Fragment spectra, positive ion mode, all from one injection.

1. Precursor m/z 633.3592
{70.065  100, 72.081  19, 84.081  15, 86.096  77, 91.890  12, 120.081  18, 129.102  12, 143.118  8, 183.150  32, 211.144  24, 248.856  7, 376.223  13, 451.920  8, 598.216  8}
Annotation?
Best ion formula, uncertain: C31H49N6O8+. The call may need more than this one scan. Confidence 0.76. RT = 189 s.
Assigned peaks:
- 70.065 = C4H8N+
- 72.081 = C4H10N+
- 84.081 = C5H10N+
- 86.096 = C5H12N+
- 120.081 = C8H10N+
- 129.102 = C6H13N2O+
- 143.118 = C7H15N2O+
- 183.150 = C10H19N2O+
- 211.144 = C11H19N2O2+
- 376.223 = C20H30N3O4+

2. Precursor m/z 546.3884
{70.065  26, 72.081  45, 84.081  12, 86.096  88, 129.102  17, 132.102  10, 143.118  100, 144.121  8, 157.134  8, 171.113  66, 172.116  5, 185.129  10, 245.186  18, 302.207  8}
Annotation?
By mass alone: 171.113 C8H15N2O2+, 157.134 C8H17N2O+, 143.118 C7H15N2O+, 132.102 C6H14NO2+, 129.102 C6H13N2O+, 86.096 C5H12N+, 84.081 C5H10N+, 72.081 C4H10N+, 70.065 C4H8N+. Commonly read as 86.096 (leucine or isoleucine immonium), 70.065 (proline immonium), though other structures fit. No confident formula. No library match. RT = 128 s

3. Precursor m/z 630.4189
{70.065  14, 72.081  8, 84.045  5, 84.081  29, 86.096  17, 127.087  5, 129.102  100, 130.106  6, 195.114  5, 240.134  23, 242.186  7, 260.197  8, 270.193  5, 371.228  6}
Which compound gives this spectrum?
[M+H]+ of C29H55N7O8; a weak lead is CC(C)CC(N)C(=O)NC(CCCCN)C(=O)NC(CCC(=O)O)C(=O)NC(CCCCN)C(=O)NC(CC(C)C)C(=O)O or something close to it. Confidence 0.52. RT = 45 s.
Assigned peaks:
- 70.065 = C4H8N+
- 72.081 = C4H10N+
- 84.045 = C4H6NO+
- 84.081 = C5H10N+
- 86.096 = C5H12N+
- 127.087 = C6H11N2O+
- 129.102 = C6H13N2O+
- 195.114 = C10H15N2O2+
- 240.134 = C11H18N3O3+
- 242.186 = C12H24N3O2+
- 260.197 = C12H26N3O3+
- 270.193 = C12H24N5O2+

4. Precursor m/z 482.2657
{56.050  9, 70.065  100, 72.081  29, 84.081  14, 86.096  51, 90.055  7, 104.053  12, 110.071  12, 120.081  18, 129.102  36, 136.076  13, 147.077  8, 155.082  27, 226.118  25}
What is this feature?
By mass alone: 155.082 C7H11N2O2+, 147.077 C5H11N2O3+, 136.076 C8H10NO+, 129.102 C6H13N2O+, 120.081 C8H10N+, 110.071 C5H8N3+, 90.055 C3H8NO2+, 86.096 C5H12N+, 84.081 C5H10N+, 72.081 C4H10N+, 70.065 C4H8N+, 56.050 C3H6N+. Commonly read as 120.081 (phenylalanine immonium), 86.096 (leucine or isoleucine immonium), 70.065 (proline immonium), though other structures fit. No confident formula. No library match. RT = 156 s

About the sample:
Organism: Ruminococcus gnavus
Mass spectrometer: Q Exactive
Preparation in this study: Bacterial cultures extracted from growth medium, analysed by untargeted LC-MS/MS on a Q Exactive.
Sample: strain: G025152275 | Mediterraneibacter gnavus ATCC 29149
Project: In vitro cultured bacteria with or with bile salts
